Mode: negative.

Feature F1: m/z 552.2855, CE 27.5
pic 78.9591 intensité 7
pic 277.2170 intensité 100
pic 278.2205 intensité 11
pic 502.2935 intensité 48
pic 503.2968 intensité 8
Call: A weak lead: LPC 18:3, C26H48NO7P, [M+Cl]-. Estimated probability 0.60.
Annotated peaks: 277.2170 = C18H29O2-

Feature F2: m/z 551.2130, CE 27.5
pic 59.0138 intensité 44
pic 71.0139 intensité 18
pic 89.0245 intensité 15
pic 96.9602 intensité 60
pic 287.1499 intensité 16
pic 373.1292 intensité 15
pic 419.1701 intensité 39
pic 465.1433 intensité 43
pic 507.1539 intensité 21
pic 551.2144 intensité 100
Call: C27H35O12-; most likely C27H36O12 as [M-H]-. No structure assigned. Estimated probability 0.95.
Annotated peaks: 551.2144 = precursor; 419.1701 = C22H27O8- (loss of C5H8O4); 373.1292 = C20H21O7- (loss of C7H14O5); 287.1499 = C14H23O6-; 89.0245 = C3H5O3-; 71.0139 = C3H3O2-; 59.0138 = C2H3O2-

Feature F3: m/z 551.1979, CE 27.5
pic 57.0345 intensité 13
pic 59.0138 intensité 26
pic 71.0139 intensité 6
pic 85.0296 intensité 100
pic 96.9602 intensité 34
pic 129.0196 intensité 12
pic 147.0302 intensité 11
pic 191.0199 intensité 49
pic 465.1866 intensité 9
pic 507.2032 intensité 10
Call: Tentative composition C23H35O15-. Estimated probability 0.59.
Annotated peaks: 191.0199 = C6H7O7-; 147.0302 = C5H7O5-; 129.0196 = C5H5O4-; 85.0296 = C4H5O2-; 71.0139 = C3H3O2-; 59.0138 = C2H3O2-; 57.0345 = C3H5O-

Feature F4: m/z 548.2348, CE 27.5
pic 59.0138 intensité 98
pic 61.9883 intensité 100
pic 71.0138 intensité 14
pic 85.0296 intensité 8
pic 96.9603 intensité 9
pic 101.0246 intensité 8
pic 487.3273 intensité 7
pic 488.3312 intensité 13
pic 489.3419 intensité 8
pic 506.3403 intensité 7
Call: Tentative composition C24H38NO13-. Estimated probability 0.57.
Annotated peaks: 101.0246 = C4H5O3-; 85.0296 = C4H5O2-; 71.0138 = C3H3O2-; 59.0138 = C2H3O2-

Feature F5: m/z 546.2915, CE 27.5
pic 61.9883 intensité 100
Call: Candidate ion formulas, none certain: C26H44NO11-, score 0.88. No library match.

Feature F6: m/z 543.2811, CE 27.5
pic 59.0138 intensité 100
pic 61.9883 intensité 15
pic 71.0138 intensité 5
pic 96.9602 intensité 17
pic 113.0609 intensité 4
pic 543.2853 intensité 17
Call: Tentative composition C27H43O11-. Estimated probability 0.51.
Annotated peaks: 543.2853 = precursor; 113.0609 = C6H9O2-; 71.0138 = C3H3O2-; 59.0138 = C2H3O2-

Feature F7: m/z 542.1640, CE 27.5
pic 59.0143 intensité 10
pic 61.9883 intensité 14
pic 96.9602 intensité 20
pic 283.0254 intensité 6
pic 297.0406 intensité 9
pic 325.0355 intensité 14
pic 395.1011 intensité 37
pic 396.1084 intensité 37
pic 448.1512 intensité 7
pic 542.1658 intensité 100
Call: Precursor loses C6H10O4 to 396.1084. By mass alone: 59.0143 C2H3O2-. Formula: undetermined. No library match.

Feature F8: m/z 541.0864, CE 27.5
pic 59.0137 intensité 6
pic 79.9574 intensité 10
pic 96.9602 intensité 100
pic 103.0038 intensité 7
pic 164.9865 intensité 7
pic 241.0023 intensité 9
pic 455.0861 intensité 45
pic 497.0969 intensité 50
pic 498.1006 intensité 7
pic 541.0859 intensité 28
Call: Tentative composition C19H25O16S-. Estimated probability 0.57.
Annotated peaks: 541.0859 = precursor; 497.0969 = C18H25O14S- (loss of CO2); 455.0861 = C16H23O13S- (loss of C3H2O3); 241.0023 = C6H9O8S-; 164.9865 = C4H5O5S-; 103.0038 = C3H3O4-; 96.9602 = HO4S-; 59.0137 = C2H3O2-

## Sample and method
Organism listed for the study: Pithecellobium dulce
Mass spectrometer: Q Exactive
Data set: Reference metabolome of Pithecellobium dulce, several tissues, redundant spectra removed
